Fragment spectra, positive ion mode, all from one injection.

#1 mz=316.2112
81.070: 12 (C6H9+); 95.085: 8 (C7H11+); 102.091: 100 (C5H12NO+); 103.097: 10; 105.033: 13 (C7H5O+); 115.038: 11 (C5H7O3+);
123.116: 47 (C9H15+); 128.105: 13 (C7H14NO+); 149.060: 35 (C9H9O2+); 316.214: 22
ID: Likely formula C16H29NO5 ([M+H]+, ion C16H30NO5+). Likely class: Fatty Acyls. It comes off at 2.2 min.
Possible structures for C16H29NO5 [M+H]+ (probability): COC(=O)CCC(=O)OCCN1C(C)(C)CC(O)CC1(C)C 21%; COC(=O)CCC(=O)OC1CC(C)(C)N(CCO)C(C)(C)C1 (in silico) 6%; other 73%

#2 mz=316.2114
81.070: 10 (C6H9+); 95.083: 7; 102.090: 100 (C5H12NO+); 103.094: 5; 105.034: 13 (C7H5O+); 115.036: 9;
123.117: 26 (C9H15+); 128.105: 13 (C7H14NO+); 149.058: 27 (C9H9O2+); 316.208: 18 (C16H30NO5+ (precursor))
ID: Likely formula C16H29NO5 ([M+H]+, ion C16H30NO5+). Likely class: Fatty Acyls. It comes off at 2.2 min.
Possible structures for C16H29NO5 [M+H]+ (probability): COC(=O)CCC(=O)OCCN1C(C)(C)CC(O)CC1(C)C 21%; COC(=O)CCC(=O)OC1CC(C)(C)N(CCO)C(C)(C)C1 (in silico) 6%; other 73%

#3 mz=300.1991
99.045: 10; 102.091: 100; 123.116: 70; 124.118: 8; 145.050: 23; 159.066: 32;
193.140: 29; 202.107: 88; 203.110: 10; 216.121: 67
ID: Likely magnesium adduct ion: MgC12H31NO4Na+. It comes off at 2.6 min.

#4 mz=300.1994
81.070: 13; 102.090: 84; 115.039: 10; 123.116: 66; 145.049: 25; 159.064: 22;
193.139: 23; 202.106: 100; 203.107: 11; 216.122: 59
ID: Likely magnesium adduct ion: MgC12H31NO4Na+. It comes off at 2.6 min.

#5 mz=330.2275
84.081: 7 (C5H10N+); 101.023: 10 (C4H5O3+); 102.091: 100 (C5H12NO+); 123.116: 39 (C9H15+); 124.120: 6; 128.106: 16 (C7H14NO+);
129.053: 9 (C6H9O3+); 147.066: 4; 184.170: 5 (C11H22NO+); 330.228: 19 (C17H32NO5+ (precursor))
ID: Likely formula C17H31NO5 ([M+H]+, ion C17H32NO5+). Likely class: Fatty Acyls. It comes off at 2.7 min.
Possible structures for C17H31NO5 [M+H]+ (probability): CCOC(=O)CCC(=O)OC1CC(C)(C)N(CCO)C(C)(C)C1 (in silico) 20%; CCOC(=O)CCC(=O)OC(C)N1C(C)(C)CC(O)CC1(C)C 3%; other 77%

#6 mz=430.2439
81.069: 7 (C6H9+); 99.044: 14 (C5H7O2+); 102.091: 10 (C5H12NO+); 115.038: 20 (C5H7O3+ (piece *C(=O)CCC(=O)OC)); 123.116: 27 (C9H15+); 159.065: 47 (C7H11O4+ (piece *CCOC(=O)CCC(=O)OC));
216.122: 100 (C10H18NO4+); 217.127: 14; 242.139: 13 (C12H20NO4+); 430.244: 9 (C21H36NO8+ (precursor))
ID: [M+H]+ of C21H35NO8, probably COC(=O)CCC(=O)OCCN1C(C)(C)CC(OC(=O)CCC(=O)OC)CC1(C)C. Likely class: Carboxylic acids and derivatives. It comes off at 3.0 min.
Possible structures for C21H35NO8 [M+H]+ (probability): COC(=O)CCC(=O)OCCN1C(C)(C)CC(OC(=O)CCC(=O)OC)CC1(C)C 77%; other 23%

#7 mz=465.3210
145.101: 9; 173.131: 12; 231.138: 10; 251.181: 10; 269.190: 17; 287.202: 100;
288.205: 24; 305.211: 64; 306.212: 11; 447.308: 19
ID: Likely formula C27H44O6 ([M+H]+, ion C27H45O6+). It comes off at 4.4 min.

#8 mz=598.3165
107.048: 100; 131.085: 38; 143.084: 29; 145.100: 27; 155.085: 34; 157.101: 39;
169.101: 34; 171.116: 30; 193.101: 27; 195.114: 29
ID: Small ions: 171.116 C13H15+, 169.101 C13H13+, 157.101 C12H13+, 155.085 C12H11+, 143.084 C11H11+, 131.085 C10H11+. No formula scored well. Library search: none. It comes off at 5.2 min.

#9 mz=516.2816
84.081: 38 (C5H10N+); 123.041: 16; 123.079: 11; 155.117: 18 (C8H15N2O+); 183.112: 10 (C9H15N2O2+); 223.106: 15 (C11H15N2O3+);
231.149: 56 (C14H19N2O+); 259.144: 19 (C15H19N2O2+); 334.177: 100; 335.180: 13
ID: Likely formula C26H37N5O6 ([M+H]+, ion C26H38N5O6+). It comes off at 5.3 min.

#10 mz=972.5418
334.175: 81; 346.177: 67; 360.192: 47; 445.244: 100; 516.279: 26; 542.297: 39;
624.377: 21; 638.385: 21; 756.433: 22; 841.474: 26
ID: No formula scored well. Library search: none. It comes off at 5.3 min.

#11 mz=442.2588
121.100: 64 (C9H13+); 123.041: 31; 134.059: 30 (C8H8NO+); 162.053: 34 (C9H8NO2+); 164.070: 100 (C9H10NO2+); 166.014: 37;
177.165: 32; 232.059: 100 (C12H10NO4+); 248.091: 32 (C13H14NO4+); 250.071: 55 (C12H12NO5+)
ID: Likely formula C26H35NO5 ([M+H]+, ion C26H36NO5+). Likely class: Prenol lipids. It comes off at 5.4 min.

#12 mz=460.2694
107.085: 22 (C8H11+); 118.064: 21 (C8H8N+); 121.102: 22; 164.070: 89 (C9H10NO2+); 166.013: 18 (C7H4NO4+); 177.164: 46 (C13H21+);
232.061: 100 (C12H10NO4+); 248.091: 43 (C13H14NO4+); 250.070: 49 (C12H12NO5+); 424.249: 29
ID: Likely formula C26H37NO6 ([M+H]+, ion C26H38NO6+). It comes off at 5.4 min.

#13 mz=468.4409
102.090: 10 (C5H12NO+); 123.116: 6 (C9H15+); 133.085: 5; 311.294: 60 (C20H39O2+); 312.297: 15; 328.319: 13 (C20H42NO2+);
368.352: 100 (C23H46NO2+); 369.355: 30; 370.362: 4; 468.441: 62 (C29H58NO3+ (precursor))
ID: Tentatively CCCCCCCCCCCCCCCCCC(=O)OCCN1C(C)(C)CC(O)CC1(C)C or a related isomer (C29H57NO3, [M+H]+). It comes off at 5.5 min.
Possible structures for C29H57NO3 [M+H]+ (probability): CCCCCCCCCCCCCCCCCC(=O)OCCN1C(C)(C)CC(O)CC1(C)C 62%; other 38%

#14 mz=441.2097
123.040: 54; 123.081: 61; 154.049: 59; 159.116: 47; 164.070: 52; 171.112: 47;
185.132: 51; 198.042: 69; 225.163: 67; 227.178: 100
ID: Small ions: 159.116 C12H15+. No formula scored well. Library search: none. It comes off at 5.6 min.

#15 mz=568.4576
102.090: 9 (C5H12NO+); 123.116: 11 (C9H15+); 222.127: 10 (C16H16N+); 280.169: 11 (C19H22NO+); 283.263: 30 (C18H35O2+); 340.321: 100 (C21H42NO2+);
341.323: 21; 368.354: 7; 512.317: 6; 568.459: 20 (C33H62NO6+ (precursor))
ID: Likely formula C33H61NO6 ([M+H]+, ion C33H62NO6+). This scan alone may not settle the call. It comes off at 5.7 min.
Possible structures for C33H61NO6 [M+H]+ (probability): CCCCCCCCCCCCCCCCCC(=O)OCCN1C(C)(C)CC(OC(=O)CCC(=O)O)CC1(C)C (in silico) 15%; other 85%

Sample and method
Species: Lectera capsici
Instrument: impact HD
Preparation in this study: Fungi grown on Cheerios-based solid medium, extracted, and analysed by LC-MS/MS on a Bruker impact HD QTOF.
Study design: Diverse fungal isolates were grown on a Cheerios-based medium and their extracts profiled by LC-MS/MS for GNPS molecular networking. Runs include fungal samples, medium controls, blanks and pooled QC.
Medium: Cheerios-based medium
Material: fungal culture extract
Dataset: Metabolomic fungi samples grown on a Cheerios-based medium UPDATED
Keywords: Metabolomic, fungi, Microbes, Cheerios
MassIVE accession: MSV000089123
